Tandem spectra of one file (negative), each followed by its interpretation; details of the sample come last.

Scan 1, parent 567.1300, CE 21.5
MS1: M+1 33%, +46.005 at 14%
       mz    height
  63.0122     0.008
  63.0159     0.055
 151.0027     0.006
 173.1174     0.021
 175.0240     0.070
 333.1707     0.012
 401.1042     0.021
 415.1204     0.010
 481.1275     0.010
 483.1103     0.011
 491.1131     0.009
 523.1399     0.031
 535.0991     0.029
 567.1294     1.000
Best ion formula, uncertain: C32H23O10-. Elutes at 68 s.

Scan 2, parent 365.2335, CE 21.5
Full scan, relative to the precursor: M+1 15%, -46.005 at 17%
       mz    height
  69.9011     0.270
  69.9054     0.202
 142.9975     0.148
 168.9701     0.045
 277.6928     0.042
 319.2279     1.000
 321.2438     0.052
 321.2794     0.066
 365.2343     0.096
Best ion formula, uncertain: C21H33O5-. Elutes at 100 s.
Assigned peaks: 365.2343 precursor | 321.2438 C20H33O3- loss of CO2 | 319.2279 C20H31O3- loss of CH2O2

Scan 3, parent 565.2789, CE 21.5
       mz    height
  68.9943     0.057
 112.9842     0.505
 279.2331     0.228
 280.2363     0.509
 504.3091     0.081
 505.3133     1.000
Best ion formula, uncertain: C31H42NaO8-. This ion alone may not settle the call. The spectrum may be mixed. Elutes at 137 s.

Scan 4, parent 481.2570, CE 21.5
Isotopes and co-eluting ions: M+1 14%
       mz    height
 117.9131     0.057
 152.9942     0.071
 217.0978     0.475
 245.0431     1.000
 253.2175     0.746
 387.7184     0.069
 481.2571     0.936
No annotation. Elutes at 137 s.

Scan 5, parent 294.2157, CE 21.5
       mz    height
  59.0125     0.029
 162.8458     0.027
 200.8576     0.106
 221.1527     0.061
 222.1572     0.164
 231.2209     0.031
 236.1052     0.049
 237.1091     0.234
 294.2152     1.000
Composition C18H29O3-; not identified further. The selected precursor is its M+1 isotope peak. The spectrum may be mixed. Elutes at 140 s.

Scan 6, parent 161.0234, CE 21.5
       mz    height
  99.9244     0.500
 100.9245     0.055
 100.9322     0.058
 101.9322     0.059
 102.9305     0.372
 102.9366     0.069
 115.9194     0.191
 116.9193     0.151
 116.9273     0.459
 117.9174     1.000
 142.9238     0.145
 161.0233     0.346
Reads as inorganic or metal-containing ion. The spectrum may be mixed. Elutes at 145 s.

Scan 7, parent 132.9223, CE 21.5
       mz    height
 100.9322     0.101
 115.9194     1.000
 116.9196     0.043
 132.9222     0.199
Reads as inorganic or metal-containing ion. A better scan would help confirm this. Elutes at 269 s.

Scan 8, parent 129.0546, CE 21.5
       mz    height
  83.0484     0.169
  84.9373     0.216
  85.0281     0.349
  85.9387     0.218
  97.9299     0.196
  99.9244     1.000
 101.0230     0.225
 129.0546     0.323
Unknown. The spectrum may be mixed. Elutes at 277 s.

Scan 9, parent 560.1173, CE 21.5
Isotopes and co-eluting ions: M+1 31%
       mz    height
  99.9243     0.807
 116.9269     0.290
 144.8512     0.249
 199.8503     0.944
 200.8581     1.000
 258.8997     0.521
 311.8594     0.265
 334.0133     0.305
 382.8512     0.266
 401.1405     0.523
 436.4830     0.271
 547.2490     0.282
Reads as inorganic or metal-containing ion. Elutes at 281 s.

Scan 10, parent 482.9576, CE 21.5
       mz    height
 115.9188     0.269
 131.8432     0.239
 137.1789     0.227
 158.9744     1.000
Reads as inorganic or metal-containing ion. Elutes at 322 s.

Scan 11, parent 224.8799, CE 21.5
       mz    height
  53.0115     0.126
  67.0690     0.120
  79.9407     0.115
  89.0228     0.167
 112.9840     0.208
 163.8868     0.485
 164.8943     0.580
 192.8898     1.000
Reads as inorganic or metal-containing ion. Elutes at 326 s.

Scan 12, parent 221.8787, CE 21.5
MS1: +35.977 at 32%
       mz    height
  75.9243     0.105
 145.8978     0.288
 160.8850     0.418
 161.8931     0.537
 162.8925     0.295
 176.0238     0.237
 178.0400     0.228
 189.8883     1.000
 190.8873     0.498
Reads as inorganic or metal-containing ion. Elutes at 326 s.

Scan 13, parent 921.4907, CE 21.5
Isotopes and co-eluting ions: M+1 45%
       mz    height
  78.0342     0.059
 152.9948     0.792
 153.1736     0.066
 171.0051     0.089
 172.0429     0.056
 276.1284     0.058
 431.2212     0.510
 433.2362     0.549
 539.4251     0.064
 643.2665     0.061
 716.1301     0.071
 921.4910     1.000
Tentatively CCC=CC=CC=CCCCCCCCCCC(=O)OCC(O)COP(=O)(O)OCC(O)COP(=O)(O)OCC(O)COC(=O)CCCCCCCCC=CC=CCCCCC or a related isomer (C45H80O15P2, [M-H]-). Class: Glycerophospholipids. Elutes at 447 s.
Candidates for C45H80O15P2 [M-H]-, with the chance of each: CCC=CC=CC=CCCCCCCCCCC(=O)OCC(O)COP(=O)(O)OCC(O)COP(=O)(O)OCC(O)COC(=O)CCCCCCCCC=CC=CCCCCC: 0.42 | not listed: 0.58
Assigned peaks: 921.4910 precursor | 643.2665 C27H49O13P2- | 433.2362 C21H38O7P- | 431.2212 C21H36O7P- | 152.9948 C3H6O5P-

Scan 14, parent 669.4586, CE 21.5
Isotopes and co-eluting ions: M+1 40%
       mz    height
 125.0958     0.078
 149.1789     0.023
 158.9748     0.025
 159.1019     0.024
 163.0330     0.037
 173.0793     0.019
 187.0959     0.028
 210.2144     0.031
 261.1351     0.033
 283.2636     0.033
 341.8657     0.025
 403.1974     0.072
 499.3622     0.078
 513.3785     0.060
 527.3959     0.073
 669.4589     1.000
Best ion formula, uncertain: C37H65O10-. Elutes at 561 s.

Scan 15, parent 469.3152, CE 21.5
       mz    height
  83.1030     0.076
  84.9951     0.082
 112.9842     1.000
Best ion formula, uncertain: C24H46NaO7-. This ion alone may not settle the call. Elutes at 638 s.

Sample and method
Species: Solanum lycopersicum
Instrument: Thermo Q Exactive Plus Orbitrap
Extract: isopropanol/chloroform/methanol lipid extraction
Treatment: hypoxia (48 h waterlogging)
Method: C30 reversed phase, negative mode
Strain: Moneymaker
Material: roots
This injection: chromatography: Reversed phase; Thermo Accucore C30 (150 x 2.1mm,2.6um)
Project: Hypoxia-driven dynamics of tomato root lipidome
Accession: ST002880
